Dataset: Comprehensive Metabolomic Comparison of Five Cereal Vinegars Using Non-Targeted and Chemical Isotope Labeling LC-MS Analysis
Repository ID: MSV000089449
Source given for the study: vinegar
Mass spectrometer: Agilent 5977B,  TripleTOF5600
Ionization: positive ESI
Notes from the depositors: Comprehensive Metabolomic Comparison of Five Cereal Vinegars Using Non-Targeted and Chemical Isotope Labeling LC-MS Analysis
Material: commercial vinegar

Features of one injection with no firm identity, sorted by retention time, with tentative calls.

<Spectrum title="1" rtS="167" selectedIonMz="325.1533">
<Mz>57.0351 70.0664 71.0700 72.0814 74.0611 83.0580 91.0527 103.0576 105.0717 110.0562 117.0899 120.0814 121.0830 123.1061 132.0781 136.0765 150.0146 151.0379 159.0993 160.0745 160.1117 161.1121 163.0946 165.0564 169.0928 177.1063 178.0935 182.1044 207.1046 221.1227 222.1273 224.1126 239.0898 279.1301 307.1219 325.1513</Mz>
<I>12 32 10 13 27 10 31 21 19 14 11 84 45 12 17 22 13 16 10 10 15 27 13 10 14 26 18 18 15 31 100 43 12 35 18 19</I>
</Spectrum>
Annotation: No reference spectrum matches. No formula scored well. By mass alone: 136.0765 C8H10NO+, 120.0814 C8H10N+, 74.0611 C3H8NO+, 72.0814 C4H10N+, 70.0664 C4H8N+. Often a marker: 136.0765 (tyrosine immonium), 120.0814 (phenylalanine immonium), 70.0664 (proline immonium); isomers are possible.

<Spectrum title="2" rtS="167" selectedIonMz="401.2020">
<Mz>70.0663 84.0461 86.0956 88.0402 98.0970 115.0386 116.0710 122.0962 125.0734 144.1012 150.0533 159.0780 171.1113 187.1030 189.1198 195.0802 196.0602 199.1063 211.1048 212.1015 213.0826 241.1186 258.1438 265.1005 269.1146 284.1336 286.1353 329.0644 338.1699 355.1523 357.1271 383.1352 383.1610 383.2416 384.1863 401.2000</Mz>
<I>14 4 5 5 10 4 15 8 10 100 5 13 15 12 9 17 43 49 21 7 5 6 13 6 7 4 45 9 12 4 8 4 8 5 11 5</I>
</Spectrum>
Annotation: Ion formula probably C17H29N4O7+. The call may need more than this one scan.
Peak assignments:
- 401.2000: C17H29N4O7+ precursor
- 338.1699: C16H24N3O5+
- 269.1146: C12H17N2O5+
- 258.1438: C11H20N3O4+
- 241.1186: C11H17N2O4+
- 213.0826: C4H13N4O6+
- 211.1048: C5H15N4O5+
- 196.0602: C9H10NO4+
- 195.0802: C14H11O+
- 159.0780: C6H11N2O3+
- 122.0962: C8H12N+
- 116.0710: C5H10NO2+
- 115.0386: C5H7O3+
- 98.0970: C6H12N+
- 88.0402: C3H6NO2+
- 86.0956: C5H12N+
- 70.0663: C4H8N+

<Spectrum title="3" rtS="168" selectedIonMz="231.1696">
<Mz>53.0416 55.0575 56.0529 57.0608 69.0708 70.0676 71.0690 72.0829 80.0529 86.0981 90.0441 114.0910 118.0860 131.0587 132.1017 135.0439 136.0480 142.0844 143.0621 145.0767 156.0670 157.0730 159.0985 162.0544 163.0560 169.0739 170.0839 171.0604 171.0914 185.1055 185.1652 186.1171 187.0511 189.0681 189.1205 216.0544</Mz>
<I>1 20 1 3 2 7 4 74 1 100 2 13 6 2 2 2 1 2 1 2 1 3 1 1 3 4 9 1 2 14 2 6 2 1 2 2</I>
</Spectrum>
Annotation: Composition C11H23N2O3+; not identified further. A better scan would help confirm this. Some main peaks are unassigned, so the spectrum may be mixed.

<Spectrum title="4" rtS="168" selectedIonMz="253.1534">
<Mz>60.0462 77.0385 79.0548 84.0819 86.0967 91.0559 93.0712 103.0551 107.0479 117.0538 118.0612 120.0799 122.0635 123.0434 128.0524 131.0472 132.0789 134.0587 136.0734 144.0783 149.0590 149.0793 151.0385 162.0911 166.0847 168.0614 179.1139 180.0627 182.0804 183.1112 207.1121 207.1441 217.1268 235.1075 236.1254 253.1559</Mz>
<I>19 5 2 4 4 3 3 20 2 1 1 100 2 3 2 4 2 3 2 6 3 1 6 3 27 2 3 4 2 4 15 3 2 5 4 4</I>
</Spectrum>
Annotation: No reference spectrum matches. No formula scored well. Mass differences fit C2H6O to 207.1121.

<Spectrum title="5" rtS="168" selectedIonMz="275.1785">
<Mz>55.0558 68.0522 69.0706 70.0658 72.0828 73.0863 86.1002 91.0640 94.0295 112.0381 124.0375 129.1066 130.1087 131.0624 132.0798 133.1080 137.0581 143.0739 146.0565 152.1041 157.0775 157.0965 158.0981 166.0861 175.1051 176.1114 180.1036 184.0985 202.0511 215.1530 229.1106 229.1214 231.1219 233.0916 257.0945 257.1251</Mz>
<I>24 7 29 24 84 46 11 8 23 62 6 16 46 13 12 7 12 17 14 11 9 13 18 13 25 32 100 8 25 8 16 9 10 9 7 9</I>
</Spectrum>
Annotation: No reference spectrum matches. No formula scored well. By mass alone: 70.0658 C4H8N+, 69.0706 C5H9+. Often a marker: 70.0658 (proline immonium); isomers are possible.

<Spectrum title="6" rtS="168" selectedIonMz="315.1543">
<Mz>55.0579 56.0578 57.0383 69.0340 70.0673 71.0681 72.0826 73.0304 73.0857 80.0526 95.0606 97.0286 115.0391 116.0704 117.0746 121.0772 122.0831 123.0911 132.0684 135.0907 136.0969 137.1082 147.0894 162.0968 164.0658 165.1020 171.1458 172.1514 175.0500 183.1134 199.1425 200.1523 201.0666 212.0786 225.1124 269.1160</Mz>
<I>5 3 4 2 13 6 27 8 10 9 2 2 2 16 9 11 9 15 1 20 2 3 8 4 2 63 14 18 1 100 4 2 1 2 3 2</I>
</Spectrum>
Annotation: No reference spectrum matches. Candidate ion formulas, none certain: C14H23N2O6+ (45% of fragment height). Mass differences fit C5H8O4 to 183.1134, C6H12O6 to 135.0907. By mass alone: 116.0704 C5H10NO2+.

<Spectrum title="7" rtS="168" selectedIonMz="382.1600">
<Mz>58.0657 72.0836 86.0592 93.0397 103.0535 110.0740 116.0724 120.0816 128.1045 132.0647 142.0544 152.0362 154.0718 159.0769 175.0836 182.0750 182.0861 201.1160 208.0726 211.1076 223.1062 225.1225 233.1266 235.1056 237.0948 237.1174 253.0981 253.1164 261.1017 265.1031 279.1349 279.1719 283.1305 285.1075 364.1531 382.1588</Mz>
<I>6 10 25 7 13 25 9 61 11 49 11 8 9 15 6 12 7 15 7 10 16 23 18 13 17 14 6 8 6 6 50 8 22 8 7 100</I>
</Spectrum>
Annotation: Ion formula probably C17H24N3O7+.
Possible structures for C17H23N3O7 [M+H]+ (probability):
- 0.07 CC(O)C(=O)NC(CO)C(=O)NC(Cc1ccccc1)C(=O)NCC(=O)O (in silico)
- 0.05 Phe-Asp-Thr, CC(O)C(NC(=O)C(CC(=O)O)NC(=O)C(N)Cc1ccccc1)C(=O)O
- 0.04 Phe-Glu-Ser, NC(Cc1ccccc1)C(=O)NC(CCC(=O)O)C(=O)NC(CO)C(=O)O
- 0.84 not listed
Peak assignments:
- 382.1588: C17H24N3O7+ precursor
- 364.1531: C17H22N3O6+
- 285.1075: C12H17N2O6+
- 283.1305: C13H19N2O5+
- 279.1719: C15H23N2O3+
- 279.1349: C14H19N2O4+
- 265.1031: C9H17N2O7+
- 253.0981: C15H13N2O2+
- 225.1225: C11H17N2O3+
- 211.1076: C10H15N2O3+
- 208.0726: C9H10N3O3+
- 201.1160: C13H15NO+•
- 159.0769: C6H11N2O3+
- 154.0718: C4H12NO5+
- 132.0647: C5H10NO3+
- 120.0816: C8H10N+
- 103.0535: C8H7+
- 86.0592: C4H8NO+
- 58.0657: C3H8N+

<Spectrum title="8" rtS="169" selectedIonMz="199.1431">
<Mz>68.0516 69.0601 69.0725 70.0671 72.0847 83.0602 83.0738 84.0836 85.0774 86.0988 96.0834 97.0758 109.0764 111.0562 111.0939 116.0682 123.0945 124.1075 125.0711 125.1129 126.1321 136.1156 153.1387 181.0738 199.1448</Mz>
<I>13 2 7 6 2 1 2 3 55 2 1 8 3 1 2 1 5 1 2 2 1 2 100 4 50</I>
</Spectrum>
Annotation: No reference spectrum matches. No formula scored well. Mass differences fit CH2O2 to 153.1387. By mass alone: 153.1387 C9H17N2+, 97.0758 C5H9N2+.

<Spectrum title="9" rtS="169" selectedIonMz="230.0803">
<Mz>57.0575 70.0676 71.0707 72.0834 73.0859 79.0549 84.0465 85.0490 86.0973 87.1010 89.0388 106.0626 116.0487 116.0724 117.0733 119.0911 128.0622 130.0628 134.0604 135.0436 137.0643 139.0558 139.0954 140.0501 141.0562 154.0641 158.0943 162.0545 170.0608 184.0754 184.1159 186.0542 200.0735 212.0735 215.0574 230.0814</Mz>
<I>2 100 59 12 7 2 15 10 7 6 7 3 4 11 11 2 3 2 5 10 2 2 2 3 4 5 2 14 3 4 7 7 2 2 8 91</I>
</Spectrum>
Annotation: Ion formula probably C13H12NO3+.

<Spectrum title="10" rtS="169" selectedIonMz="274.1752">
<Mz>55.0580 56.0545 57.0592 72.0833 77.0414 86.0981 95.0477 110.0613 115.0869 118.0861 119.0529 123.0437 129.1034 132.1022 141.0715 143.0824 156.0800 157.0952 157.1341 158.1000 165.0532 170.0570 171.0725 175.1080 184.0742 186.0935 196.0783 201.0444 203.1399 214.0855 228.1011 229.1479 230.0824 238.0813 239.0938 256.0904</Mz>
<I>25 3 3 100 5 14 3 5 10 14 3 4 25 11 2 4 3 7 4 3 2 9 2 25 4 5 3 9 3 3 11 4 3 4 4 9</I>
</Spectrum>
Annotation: Composition C12H24N3O4+; not identified further. A better scan would help confirm this. Some main peaks are unassigned, so the spectrum may be mixed.

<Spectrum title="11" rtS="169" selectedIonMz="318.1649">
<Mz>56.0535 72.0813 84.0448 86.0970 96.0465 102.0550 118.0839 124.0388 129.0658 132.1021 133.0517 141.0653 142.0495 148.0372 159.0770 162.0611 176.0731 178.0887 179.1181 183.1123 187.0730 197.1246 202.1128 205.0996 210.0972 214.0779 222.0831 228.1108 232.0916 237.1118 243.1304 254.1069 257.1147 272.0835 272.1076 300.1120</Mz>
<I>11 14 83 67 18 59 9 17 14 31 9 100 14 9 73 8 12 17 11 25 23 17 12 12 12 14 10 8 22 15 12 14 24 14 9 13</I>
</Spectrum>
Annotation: Likely formula C13H23N3O6 ([M+H]+, ion C13H24N3O6+).
Possible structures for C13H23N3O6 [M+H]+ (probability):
- 0.13 Gly-Glu-Leu, CC(C)CC(NC(=O)C(CCC(=O)O)NC(=O)CN)C(=O)O
- 0.11 Ala-Asp-Ile, CCC(C)C(NC(=O)C(CC(=O)O)NC(=O)C(C)N)C(=O)O
- 0.08 Glu-Gly-Ile, CCC(C)C(NC(=O)CNC(=O)C(N)CCC(=O)O)C(=O)O
- 0.08 Gly-Glu-Ile, CCC(C)C(NC(=O)C(CCC(=O)O)NC(=O)CN)C(=O)O
- 0.03 Glu-Gly-Leu, CC(C)CC(NC(=O)CNC(=O)C(N)CCC(=O)O)C(=O)O
- 0.57 not listed
Peak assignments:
- 257.1147: C11H17N2O5+
- 210.0972: C7H16NO6+
- 187.0730: C7H11N2O4+
- 183.1123: C9H15N2O2+
- 179.1181: C10H15N2O+
- 159.0770: C6H11N2O3+
- 142.0495: C6H8NO3+
- 141.0653: C6H9N2O2+
- 132.1021: C6H14NO2+
- 129.0658: C5H9N2O2+
- 124.0388: C6H6NO2+
- 102.0550: C4H8NO2+
- 86.0970: C5H12N+
- 84.0448: C4H6NO+
- 72.0813: C4H10N+

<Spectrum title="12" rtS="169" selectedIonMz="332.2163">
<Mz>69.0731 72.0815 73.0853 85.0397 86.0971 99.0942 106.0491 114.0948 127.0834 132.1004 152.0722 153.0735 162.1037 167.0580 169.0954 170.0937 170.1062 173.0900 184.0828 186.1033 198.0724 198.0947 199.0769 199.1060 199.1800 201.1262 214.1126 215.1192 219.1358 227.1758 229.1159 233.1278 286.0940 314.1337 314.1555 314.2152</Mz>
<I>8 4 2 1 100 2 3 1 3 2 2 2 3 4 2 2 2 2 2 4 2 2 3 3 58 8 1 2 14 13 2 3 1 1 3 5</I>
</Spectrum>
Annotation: Likely formula C15H29N3O5 ([M+H]+, ion C15H30N3O5+). Class: Polypeptides.
Possible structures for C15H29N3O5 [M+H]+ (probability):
- 0.09 Ile-Ile-Ser, CCC(C)C(N)C(=O)NC(C(=O)NC(CO)C(=O)O)C(C)CC
- 0.08 Ile-Leu-Ser, CCC(C)C(N)C(=O)NC(CC(C)C)C(=O)NC(CO)C(=O)O
- 0.07 Leu-Ile-Ser, CCC(C)C(NC(=O)C(N)CC(C)C)C(=O)NC(CO)C(=O)O
- 0.05 Leu-Leu-Ser, CC(C)CC(N)C(=O)NC(CC(C)C)C(=O)NC(CO)C(=O)O
- 0.71 not listed
Peak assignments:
- 227.1758: C12H23N2O2+
- 219.1358: C9H19N2O4+
- 199.1800: C11H23N2O+
- 86.0971: C5H12N+
- 72.0815: C4H10N+

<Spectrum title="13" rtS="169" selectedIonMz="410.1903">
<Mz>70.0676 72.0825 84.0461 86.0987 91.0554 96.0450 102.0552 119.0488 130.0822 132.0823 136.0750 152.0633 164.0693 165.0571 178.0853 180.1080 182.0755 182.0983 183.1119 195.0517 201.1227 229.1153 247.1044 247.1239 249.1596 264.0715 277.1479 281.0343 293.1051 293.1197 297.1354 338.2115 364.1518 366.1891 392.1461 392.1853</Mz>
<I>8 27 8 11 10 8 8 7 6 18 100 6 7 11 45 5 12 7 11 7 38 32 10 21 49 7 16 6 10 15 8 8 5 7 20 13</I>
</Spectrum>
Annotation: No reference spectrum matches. No formula scored well. By mass alone: 102.0552 C4H8NO2+, 91.0554 C7H7+.

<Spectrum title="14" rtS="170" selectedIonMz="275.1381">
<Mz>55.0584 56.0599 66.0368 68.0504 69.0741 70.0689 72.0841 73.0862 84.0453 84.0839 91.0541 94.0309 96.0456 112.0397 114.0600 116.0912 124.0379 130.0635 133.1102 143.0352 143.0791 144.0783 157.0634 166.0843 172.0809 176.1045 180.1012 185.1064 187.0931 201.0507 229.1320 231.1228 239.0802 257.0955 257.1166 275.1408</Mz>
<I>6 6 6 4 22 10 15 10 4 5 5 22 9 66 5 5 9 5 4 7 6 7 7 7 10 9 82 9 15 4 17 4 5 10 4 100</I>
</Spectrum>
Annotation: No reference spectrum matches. Candidate ion formulas, none certain: C15H19N2O3+ (34% of fragment height). Top candidate: [M+H]+ of C15H18N2O3. Under C15H19N2O3+: fragment formulas: 180.1012 C10H14NO2+, 112.0397 C5H6NO2+, 96.0456 C5H6NO+, 91.0541 C7H7+, 84.0453 C4H6NO+, 68.0504 C4H6N+.

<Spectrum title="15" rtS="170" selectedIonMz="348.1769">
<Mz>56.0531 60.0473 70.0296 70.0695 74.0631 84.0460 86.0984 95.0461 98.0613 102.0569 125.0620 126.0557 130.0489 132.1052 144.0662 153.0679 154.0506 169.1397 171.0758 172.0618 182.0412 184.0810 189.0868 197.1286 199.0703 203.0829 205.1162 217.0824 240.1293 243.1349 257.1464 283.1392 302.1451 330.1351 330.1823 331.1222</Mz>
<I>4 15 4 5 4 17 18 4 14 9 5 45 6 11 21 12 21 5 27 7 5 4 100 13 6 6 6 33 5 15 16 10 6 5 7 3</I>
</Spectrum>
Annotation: Tentatively Ser-Glu-Ile, CCC(C)C(NC(=O)C(CCC(=O)O)NC(=O)C(N)CO)C(=O)O or a related isomer (C14H25N3O7, [M+H]+).
Possible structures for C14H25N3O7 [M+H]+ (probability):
- 0.24 Ser-Glu-Leu, CC(C)CC(NC(=O)C(CCC(=O)O)NC(=O)C(N)CO)C(=O)O
- 0.07 Ser-Glu-Ile, CCC(C)C(NC(=O)C(CCC(=O)O)NC(=O)C(N)CO)C(=O)O
- 0.69 not listed
Peak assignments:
- 243.1349: C11H19N2O4+
- 217.0824: C8H13N2O5+
- 203.0829: C11H11N2O2+
- 197.1286: C10H17N2O2+
- 189.0868: C7H13N2O4+
- 184.0810: C5H14NO6+
- 182.0412: C3H8N3O6+
- 172.0618: C7H10NO4+
- 171.0758: C7H11N2O3+
- 154.0506: C7H8NO3+
- 144.0662: C6H10NO3+
- 126.0557: C6H8NO2+
- 98.0613: C5H8NO+
- 70.0296: C3H4NO+

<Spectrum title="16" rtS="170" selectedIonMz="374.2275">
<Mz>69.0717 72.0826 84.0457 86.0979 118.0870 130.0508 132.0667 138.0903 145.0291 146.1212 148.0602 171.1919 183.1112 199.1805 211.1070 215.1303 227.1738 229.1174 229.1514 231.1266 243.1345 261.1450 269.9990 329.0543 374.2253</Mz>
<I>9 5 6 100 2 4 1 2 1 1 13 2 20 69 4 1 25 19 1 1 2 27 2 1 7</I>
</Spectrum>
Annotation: Composition C17H32N3O6+; not identified further.
